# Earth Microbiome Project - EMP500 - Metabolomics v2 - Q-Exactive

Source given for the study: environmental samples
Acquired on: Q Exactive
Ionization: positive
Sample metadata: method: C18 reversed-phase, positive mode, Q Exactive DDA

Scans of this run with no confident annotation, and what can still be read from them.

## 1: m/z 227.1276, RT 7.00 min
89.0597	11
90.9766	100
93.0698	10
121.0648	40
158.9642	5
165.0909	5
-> Ion formula probably C12H19O4+. Some main peaks are unassigned, so the spectrum may be mixed.

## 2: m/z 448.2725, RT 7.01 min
55.0547	11	C4H7+
57.0703	19	C4H9+
69.0702	32	C5H9+
71.0858	13	C5H11+
83.0857	32	C6H11+
85.1012	10	C6H13+
97.1011	29	C7H13+
100.0393	70	C4H6NO2+
111.1168	16	C8H15+
179.9952	10	C4H6NO5S+
252.1943	7
268.2998	25	C18H38N+ (C4H4O6S lost)
270.2060	7	C15H28NO3+ (C7H14O3S lost)
312.2497	6
350.3055	100	C22H40NO2+ (H2O4S lost)
368.3163	23	C22H42NO3+ (SO3 lost)
378.1917	6
448.2737	12	precursor
-> Ion formula probably C22H42NO6S+. (p = 0.54).
Candidates for C22H41NO6S [M+H]+, with the chance of each: 4-[[(Z)-octadec-9-enyl]amino]-4-oxo-3-sulfobutanoic acid, CCCCCCCCC=CCCCCCCCCNC(=O)C(CC(=O)O)S(=O)(=O)O: 0.15 | 4-[[(Z)-octadec-9-enyl]amino]-4-oxo-2-sulfobutanoic acid, CCCCCCCCC=CCCCCCCCCNC(=O)CC(C(=O)O)S(=O)(=O)O: 0.07 | something else: 0.78

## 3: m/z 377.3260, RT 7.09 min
57.0704	95	C4H9+
69.0701	6	C5H9+
71.0858	77	C5H11+
80.0239	4
85.1012	55	C6H13+
89.0598	100
107.0701	8	C4H11O3+
113.1326	7	C8H17+
114.0337	4
116.0665	4
133.0856	37
149.9177	4
151.0963	6	C6H15O4+
177.1127	4
195.1226	31	C8H19O5+ (C13H26 lost)
377.3264	6	precursor
-> Tentatively 2-[2-[2-(2-tridecoxyethoxy)ethoxy]ethoxy]ethanol, CCCCCCCCCCCCCOCCOCCOCCOCCO or a related isomer (C21H44O5, [M+H]+). (p = 0.58).
Candidates for C21H44O5 [M+H]+, with the chance of each: 2-[2-[2-(2-tridecoxyethoxy)ethoxy]ethoxy]ethanol, CCCCCCCCCCCCCOCCOCCOCCOCCO: 0.58 | something else: 0.42

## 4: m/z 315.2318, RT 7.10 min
67.0545	5	C5H7+
81.0700	9	C6H9+
93.0700	5	C7H9+
95.0859	5	C7H11+
117.0698	25	C9H9+ (C12H22O2 lost)
119.0853	7	C9H11+ (C12H20O2 lost)
129.0698	5	C10H9+ (C11H22O2 lost)
131.0852	13	C10H11+ (C11H20O2 lost)
133.1011	7	C10H13+ (C11H18O2 lost)
145.1010	14	C11H13+ (C10H18O2 lost)
157.1012	5	C12H13+ (C9H18O2 lost)
159.1169	9	C12H15+ (C9H16O2 lost)
173.1325	11	C13H17+ (C8H14O2 lost)
187.1484	9	C14H19+ (C7H12O2 lost)
199.1482	5	C15H19+ (C6H12O2 lost)
265.1944	8	C20H25+ (CH6O2 lost)
283.2061	16	C20H27O+ (CH4O lost)
315.2310	100	precursor
-> Tentatively the lipid FA 20:5;O methyl ester (C21H32O3, [M+H-H2O]+). (p = 0.82)

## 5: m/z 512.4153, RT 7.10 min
57.0703	29	C4H9+
71.0858	28	C5H11+
73.0650	6	C4H9O+
85.1013	16	C6H13+
89.0597	100	C4H9O2+
97.1011	5	C7H13+
117.0912	6	C6H13O2+
133.0858	51	C6H13O3+
177.1122	12	C8H17O4+
257.2477	5	C16H33O2+
301.2745	5
327.2027	6
495.3884	5	C26H55O8+ (NH3 lost)
-> Tentatively Dodecylheptaglycol, CCCCCCCCCCCCOCCOCCOCCOCCOCCOCCOCCO or a related isomer (C26H54O8, [M+NH4]+). Class: Organooxygen compounds. (p = 0.53).
Candidates for C26H54O8 [M+NH4]+, with the chance of each: Dodecylheptaglycol, CCCCCCCCCCCCOCCOCCOCCOCCOCCOCCOCCO: 0.53 | something else: 0.47

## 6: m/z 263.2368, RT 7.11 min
67.0546	34	C5H7+ (C13H24O lost)
69.0702	12	C5H9+ (C13H22O lost)
81.0700	70	C6H9+ (C12H22O lost)
93.0698	20	C7H9+ (C11H22O lost)
95.0855	71	C7H11+ (C11H20O lost)
107.0853	15	C8H11+ (C10H20O lost)
109.1012	47	C8H13+ (C10H18O lost)
119.0853	13	C9H11+ (C9H20O lost)
121.1014	20	C9H13+ (C9H18O lost)
123.1165	18	C9H15+ (C9H16O lost)
133.1012	16	C10H13+ (C8H18O lost)
135.1166	17	C10H15+ (C8H16O lost)
147.1167	17	C11H15+ (C7H16O lost)
149.1323	15	C11H17+ (C7H14O lost)
161.1324	15	C12H17+ (C6H14O lost)
163.1479	11	C12H19+ (C6H12O lost)
245.2263	48	C18H29+ (H2O lost)
263.2369	100	precursor
-> Composition C18H31O+; not identified further. Class: Fatty Acyls. (p = 1.00)

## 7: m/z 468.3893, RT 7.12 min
57.0704	22	C4H9+
71.0858	25	C5H11+
73.0651	6	C4H9O+
85.1013	19	C6H13+
89.0598	100
97.1012	4	C7H13+
111.1171	3
113.1324	3
133.0859	41
177.1120	9
257.2473	5	C16H33O2+
283.1744	9	C12H27O7+ (C12H27N lost)
451.3634	11	C24H51O7+ (NH3 lost)
-> Tentatively Hexaethylene glycol monododecyl ether, CCCCCCCCCCCCOCCOCCOCCOCCOCCOCCO or a related isomer (C24H50O7, [M+NH4]+). (p = 0.57).
Candidates for C24H50O7 [M+NH4]+, with the chance of each: Hexaethylene glycol monododecyl ether, CCCCCCCCCCCCOCCOCCOCCOCCOCCOCCO: 0.57 | something else: 0.43

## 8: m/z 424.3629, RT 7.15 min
57.0704	28	C4H9+
71.0858	29	C5H11+
85.1013	21	C6H13+
87.0445	4	C4H7O2+
89.0597	100
97.1015	6	C7H13+
99.1168	4
107.0704	7	C4H11O3+
133.0858	54
151.0964	5	C6H15O4+
177.1118	10
239.1483	15	C10H23O6+ (C12H27N lost)
257.2471	4
407.3356	15	C22H47O6+ (NH3 lost)
-> Tentatively Laureth-5, CCCCCCCCCCCCOCCOCCOCCOCCOCCO or a related isomer (C22H46O6, [M+NH4]+). (p = 0.62).
Candidates for C22H46O6 [M+NH4]+, with the chance of each: Laureth-5, CCCCCCCCCCCCOCCOCCOCCOCCOCCO: 0.62 | CCCCCC(C)CCCCCOCCOCCOCCOCCOCCO: 0.07 | CCCCCCCCC(C)CCOCCOCCOCCOCCOCCO: 0.06 | CCCCCCC(C)CCCCOCCOCCOCCOCCOCCO: 0.03 | something else: 0.22
